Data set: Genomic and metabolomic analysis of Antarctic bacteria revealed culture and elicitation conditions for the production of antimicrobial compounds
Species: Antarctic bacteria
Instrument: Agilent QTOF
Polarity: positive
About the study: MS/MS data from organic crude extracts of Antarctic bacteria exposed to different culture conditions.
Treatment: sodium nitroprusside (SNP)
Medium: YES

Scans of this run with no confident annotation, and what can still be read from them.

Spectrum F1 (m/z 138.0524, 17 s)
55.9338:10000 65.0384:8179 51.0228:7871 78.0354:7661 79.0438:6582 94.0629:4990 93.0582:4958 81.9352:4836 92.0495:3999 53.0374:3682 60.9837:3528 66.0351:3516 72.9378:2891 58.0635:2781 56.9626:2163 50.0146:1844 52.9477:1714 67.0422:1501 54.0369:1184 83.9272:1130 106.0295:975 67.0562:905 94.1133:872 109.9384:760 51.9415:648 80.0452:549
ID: Best ion formula, uncertain: C5H9NNaO2+. This scan alone may not settle the call. Much of the strong signal is not assigned to this ion.

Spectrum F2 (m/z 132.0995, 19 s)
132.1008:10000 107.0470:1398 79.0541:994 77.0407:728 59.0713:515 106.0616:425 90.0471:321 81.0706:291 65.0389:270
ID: C6H14NO2+; most likely C6H13NO2 as [M+H]+. No structure assigned.

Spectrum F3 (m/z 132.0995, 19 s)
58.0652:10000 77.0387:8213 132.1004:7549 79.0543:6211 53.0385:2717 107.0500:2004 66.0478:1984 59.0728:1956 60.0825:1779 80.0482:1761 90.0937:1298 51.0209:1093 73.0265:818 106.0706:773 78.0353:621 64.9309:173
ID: Fragments with one fitting formula: 58.0652 C3H8N+. No confident formula. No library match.

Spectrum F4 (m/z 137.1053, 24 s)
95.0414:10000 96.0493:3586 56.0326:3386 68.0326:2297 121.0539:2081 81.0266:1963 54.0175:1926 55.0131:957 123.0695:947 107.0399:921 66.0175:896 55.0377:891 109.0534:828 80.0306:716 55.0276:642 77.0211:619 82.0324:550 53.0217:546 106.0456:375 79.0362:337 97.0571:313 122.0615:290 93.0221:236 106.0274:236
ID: Best ion formula, uncertain: C8H13N2+. This scan alone may not settle the call. Much of the strong signal is not assigned to this ion.

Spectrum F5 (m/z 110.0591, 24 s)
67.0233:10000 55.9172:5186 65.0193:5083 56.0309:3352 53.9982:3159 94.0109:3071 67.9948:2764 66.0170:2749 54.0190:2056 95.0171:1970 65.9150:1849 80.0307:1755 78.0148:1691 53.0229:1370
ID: Best ion formula, uncertain: C6H8NO+. This scan alone may not settle the call. Much of the strong signal is not assigned to this ion.

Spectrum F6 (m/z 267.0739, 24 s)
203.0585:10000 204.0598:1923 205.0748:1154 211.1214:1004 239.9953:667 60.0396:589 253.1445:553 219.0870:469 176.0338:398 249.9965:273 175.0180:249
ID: Best ion formula, uncertain: C10H16N2NaO3S+. This scan alone may not settle the call.
Candidates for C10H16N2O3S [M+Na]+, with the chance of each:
- Cyclo(L-Pro-OMet), C[S+]([O-])CCC1NC(=O)C2CCCN2C1=O (22%)
- something else (78%)
Assigned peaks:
- 205.0748: C9H14N2NaS+

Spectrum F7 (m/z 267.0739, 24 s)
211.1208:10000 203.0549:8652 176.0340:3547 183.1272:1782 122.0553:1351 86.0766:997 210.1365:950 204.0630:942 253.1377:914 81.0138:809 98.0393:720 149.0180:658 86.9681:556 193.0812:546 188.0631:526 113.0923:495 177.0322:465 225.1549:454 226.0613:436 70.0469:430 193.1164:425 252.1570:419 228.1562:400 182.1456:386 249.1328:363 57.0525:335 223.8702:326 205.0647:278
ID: Best ion formula, uncertain: C10H16N2NaO3S+. This scan alone may not settle the call.

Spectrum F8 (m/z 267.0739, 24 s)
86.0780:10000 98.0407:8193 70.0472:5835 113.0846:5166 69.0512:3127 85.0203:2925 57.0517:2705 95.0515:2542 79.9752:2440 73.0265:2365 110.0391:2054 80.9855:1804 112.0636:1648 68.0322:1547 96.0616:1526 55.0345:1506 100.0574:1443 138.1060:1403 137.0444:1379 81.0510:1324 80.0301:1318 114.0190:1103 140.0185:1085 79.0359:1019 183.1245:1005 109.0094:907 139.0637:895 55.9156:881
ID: Best ion formula, uncertain: C10H16N2NaO3S+. This scan alone may not settle the call. Much of the strong signal is not assigned to this ion.

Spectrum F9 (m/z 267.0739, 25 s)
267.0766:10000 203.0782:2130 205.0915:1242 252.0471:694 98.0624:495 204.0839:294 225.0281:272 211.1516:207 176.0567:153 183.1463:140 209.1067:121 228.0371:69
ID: Best ion formula, uncertain: C10H16N2NaO3S+. This scan alone may not settle the call.

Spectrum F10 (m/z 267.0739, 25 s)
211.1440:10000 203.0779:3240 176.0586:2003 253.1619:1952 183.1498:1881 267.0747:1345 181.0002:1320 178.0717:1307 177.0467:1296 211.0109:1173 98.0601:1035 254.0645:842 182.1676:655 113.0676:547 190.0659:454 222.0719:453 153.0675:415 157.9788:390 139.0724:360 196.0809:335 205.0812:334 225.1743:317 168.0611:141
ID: Best ion formula, uncertain: C10H16N2NaO3S+. This scan alone may not settle the call. Much of the strong signal is not assigned to this ion.

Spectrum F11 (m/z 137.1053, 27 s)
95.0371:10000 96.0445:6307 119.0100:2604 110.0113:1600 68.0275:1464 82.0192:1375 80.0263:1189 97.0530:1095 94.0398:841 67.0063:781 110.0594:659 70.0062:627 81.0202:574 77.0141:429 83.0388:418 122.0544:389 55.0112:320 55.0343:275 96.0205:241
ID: The ion is C8H13N2+. This scan alone may not settle the call.

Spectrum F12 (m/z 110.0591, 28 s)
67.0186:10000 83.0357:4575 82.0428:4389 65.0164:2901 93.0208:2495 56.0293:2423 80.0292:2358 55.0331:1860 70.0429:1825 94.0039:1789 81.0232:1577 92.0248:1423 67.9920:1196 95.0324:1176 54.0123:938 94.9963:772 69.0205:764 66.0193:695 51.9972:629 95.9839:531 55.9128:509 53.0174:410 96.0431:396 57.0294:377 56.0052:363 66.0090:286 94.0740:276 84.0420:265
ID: The ion is C6H8NO+. This scan alone may not settle the call.

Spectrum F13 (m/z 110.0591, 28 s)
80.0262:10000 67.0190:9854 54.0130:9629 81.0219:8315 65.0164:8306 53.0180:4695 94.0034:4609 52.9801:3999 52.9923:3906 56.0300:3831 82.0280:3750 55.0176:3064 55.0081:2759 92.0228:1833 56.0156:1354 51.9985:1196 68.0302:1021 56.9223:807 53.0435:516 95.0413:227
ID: C6H8NO+; most likely C6H7NO as [M+H]+. No structure assigned. Much of the strong signal is not assigned to this ion.

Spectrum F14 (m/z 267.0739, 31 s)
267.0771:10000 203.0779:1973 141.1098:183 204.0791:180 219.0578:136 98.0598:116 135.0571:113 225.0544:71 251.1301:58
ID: Best ion formula, uncertain: C10H16N2NaO3S+. This scan alone may not settle the call.
Candidates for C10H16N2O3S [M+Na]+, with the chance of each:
- Cyclo(L-Pro-OMet), C[S+]([O-])CCC1NC(=O)C2CCCN2C1=O (22%)
- something else (78%)
Assigned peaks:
- 98.0598: C5H8NO+
- 135.0571: C4H11N2OS+
- 203.0779: C9H12N2NaO2+
- 219.0578: C9H12N2NaOS+
- 267.0771: C10H16N2NaO3S+ (precursor)

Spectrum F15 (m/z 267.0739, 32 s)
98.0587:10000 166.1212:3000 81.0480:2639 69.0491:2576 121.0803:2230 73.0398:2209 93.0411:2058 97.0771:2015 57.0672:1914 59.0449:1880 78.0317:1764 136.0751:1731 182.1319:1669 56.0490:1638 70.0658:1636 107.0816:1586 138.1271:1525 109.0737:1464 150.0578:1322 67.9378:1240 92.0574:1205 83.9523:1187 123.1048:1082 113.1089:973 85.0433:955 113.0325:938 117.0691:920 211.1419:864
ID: Best ion formula, uncertain: C10H16N2NaO3S+. This scan alone may not settle the call.
Candidates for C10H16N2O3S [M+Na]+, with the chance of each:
- Cyclo(L-Pro-OMet), C[S+]([O-])CCC1NC(=O)C2CCCN2C1=O (22%)
- something else (78%)
Assigned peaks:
- 56.0490: C3H6N+
- 70.0658: C4H8N+
- 73.0398: C2H5N2O+
- 78.0317: C3H5NNa+
- 93.0411: C3H6N2Na+
- 97.0771: C5H9N2+
- 109.0737: C4H10N2Na+
- 117.0691: C9H9+
- 121.0803: C4H13N2S+
- 136.0751: C8H10NO+
- 138.1271: C9H16N+
- 150.0578: C5H12NO2S+
- 166.1212: C10H16NO+

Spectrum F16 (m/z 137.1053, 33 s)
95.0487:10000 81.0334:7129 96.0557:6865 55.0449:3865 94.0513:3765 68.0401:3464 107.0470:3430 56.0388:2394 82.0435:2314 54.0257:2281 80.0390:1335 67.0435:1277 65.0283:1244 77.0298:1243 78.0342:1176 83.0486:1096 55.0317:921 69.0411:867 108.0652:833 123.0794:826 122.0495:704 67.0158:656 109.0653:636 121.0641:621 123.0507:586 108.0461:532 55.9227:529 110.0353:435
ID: Best ion formula, uncertain: C8H13N2+. This scan alone may not settle the call. Much of the strong signal is not assigned to this ion.

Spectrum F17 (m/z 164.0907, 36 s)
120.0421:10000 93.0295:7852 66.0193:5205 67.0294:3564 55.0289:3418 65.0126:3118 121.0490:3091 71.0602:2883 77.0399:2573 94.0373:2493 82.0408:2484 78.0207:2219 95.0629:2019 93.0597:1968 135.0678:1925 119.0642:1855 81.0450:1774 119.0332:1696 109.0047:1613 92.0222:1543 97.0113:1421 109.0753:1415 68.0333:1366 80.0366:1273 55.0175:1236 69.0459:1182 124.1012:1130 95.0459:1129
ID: Likely 6-dimethylaminopurine, CN(C)c1ncnc2nc[nH]c12 (C7H9N5, [M+H]+). This scan alone may not settle the call.
Candidates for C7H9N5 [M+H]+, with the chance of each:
- 6-dimethylaminopurine, CN(C)c1ncnc2nc[nH]c12 (79%)
- something else (21%)
Assigned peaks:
- 55.0289: C2H3N2+
- 65.0126: C3HN2+
- 67.0294: C3H3N2+
- 69.0459: C3H5N2+
- 71.0602: C3H7N2+
- 81.0450: C4H5N2+
- 82.0408: C3H4N3+
- 109.0753: C6H9N2+
- 119.0332: C5H3N4+
- 121.0490: C5H5N4+

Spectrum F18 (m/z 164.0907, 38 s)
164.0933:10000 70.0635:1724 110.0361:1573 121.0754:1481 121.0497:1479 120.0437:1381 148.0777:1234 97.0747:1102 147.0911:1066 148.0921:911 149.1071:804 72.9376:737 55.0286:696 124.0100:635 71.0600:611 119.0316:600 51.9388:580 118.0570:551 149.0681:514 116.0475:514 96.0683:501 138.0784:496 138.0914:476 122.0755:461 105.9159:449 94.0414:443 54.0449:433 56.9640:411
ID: Best ion formula, uncertain: C7H10N5+. This scan alone may not settle the call.

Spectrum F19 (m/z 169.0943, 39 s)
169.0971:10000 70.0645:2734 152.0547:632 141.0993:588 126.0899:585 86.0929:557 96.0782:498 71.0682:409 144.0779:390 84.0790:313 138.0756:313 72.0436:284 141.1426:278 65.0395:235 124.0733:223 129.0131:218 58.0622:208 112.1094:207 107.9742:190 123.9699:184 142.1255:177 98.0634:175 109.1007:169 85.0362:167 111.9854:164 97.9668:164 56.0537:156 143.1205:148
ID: Neutral losses: CO to 141.0993, HNCO to 126.0899. Fragments with one fitting formula: 84.0790 C5H10N+, 72.0436 C3H6NO+, 70.0645 C4H8N+. Often a marker: 70.0645 (proline immonium); isomers are possible. No confident formula. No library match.
